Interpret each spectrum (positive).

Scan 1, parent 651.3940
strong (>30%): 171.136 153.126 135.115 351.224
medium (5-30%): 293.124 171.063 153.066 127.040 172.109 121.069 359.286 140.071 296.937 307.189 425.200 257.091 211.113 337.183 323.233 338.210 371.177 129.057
Ion formula C32H59O13+; adduct and structure open. A better scan would help confirm this. Some main peaks are unassigned, so the spectrum may be mixed. It comes off at 6.9 min.

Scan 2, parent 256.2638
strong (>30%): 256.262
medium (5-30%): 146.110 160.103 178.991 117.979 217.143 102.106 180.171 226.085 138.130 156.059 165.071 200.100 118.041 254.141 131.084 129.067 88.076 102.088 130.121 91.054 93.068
Best ion formula, uncertain: C16H34NO+. This spectrum alone may not be enough to confirm it. Some main peaks are unassigned, so the spectrum may be mixed. It comes off at 8.4 min.

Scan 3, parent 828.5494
strong (>30%): 184.073 [C5H15NO4P+]
medium (5-30%): 305.979 184.101 146.981
weak (<5%): 185.073 125.001 306.982
C48H79NO8P+; most likely C48H78NO8P as [M+H]+. No structure assigned. Estimated probability 0.74. It comes off at 9.5 min.

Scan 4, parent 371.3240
strong (>30%): 268.263 [C17H34NO+]
medium (5-30%): 308.854 110.109 97.102 [C7H13+] 157.088 231.144 279.201 312.104 83.058 213.093 91.101 296.874 131.086 [C10H11+] 147.044 249.181 137.094 314.871 269.258 [C16H33N2O+] 292.129 192.883 355.272 100.076 [C5H10NO+]
Best ion formula, uncertain: C21H43N2O3+. A better scan would help confirm this. Estimated probability 0.79. It comes off at 6.0 min.

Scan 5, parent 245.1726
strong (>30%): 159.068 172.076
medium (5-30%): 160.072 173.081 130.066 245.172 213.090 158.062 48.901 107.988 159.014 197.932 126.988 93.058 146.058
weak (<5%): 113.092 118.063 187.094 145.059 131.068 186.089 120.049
Best ion formula, uncertain: C16H22NO+. What was isolated is the M+1 isotope of that ion. Estimated probability 0.57. It comes off at 5.1 min.

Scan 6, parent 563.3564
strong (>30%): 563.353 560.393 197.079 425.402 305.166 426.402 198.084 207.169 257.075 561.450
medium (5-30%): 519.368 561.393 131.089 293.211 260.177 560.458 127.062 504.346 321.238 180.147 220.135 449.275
Precursor loses CO2 to 519.368. No formula scored well. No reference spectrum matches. It comes off at 9.7 min.

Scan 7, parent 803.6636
strong (>30%): 184.074 [C5H15NO4P+]
medium (5-30%): 186.105 185.077 284.878 803.669 [C45H92N2O7P+ (precursor)] 275.207 87.045 221.133 [C17H17+] 610.358 372.219 689.371 419.265 [C20H40N2O5P+] 801.430 104.105 202.035 308.292 [C20H38NO+] 659.596 277.219 296.861 125.002 149.127 [C6H17N2O2+] 184.110 [C6H19NO3P+]
A weak lead: SM 40:1;O3, C45H91N2O7P, [M+H]+. Estimated probability 0.57. It comes off at 7.2 min.

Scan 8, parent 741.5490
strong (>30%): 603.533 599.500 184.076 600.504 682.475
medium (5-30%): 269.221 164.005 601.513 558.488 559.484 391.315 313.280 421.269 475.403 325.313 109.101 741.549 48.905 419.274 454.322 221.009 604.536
Precursor loses C3H9N to 682.475. By mass alone: 109.101 C8H13+. No formula scored well. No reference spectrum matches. It comes off at 8.8 min.

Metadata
Organism or sample type: Pseudomonas aeruginosa
MS platform: maXis
Study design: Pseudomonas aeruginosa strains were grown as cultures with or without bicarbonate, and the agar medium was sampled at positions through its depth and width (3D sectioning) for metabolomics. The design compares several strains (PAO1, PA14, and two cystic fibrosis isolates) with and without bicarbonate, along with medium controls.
Strain: PACF08
Treatment: no bicarbonate (control)
Data set: Bicarbonate and Pseudomonas 3D
Keywords: 3D Microbial culture
Repository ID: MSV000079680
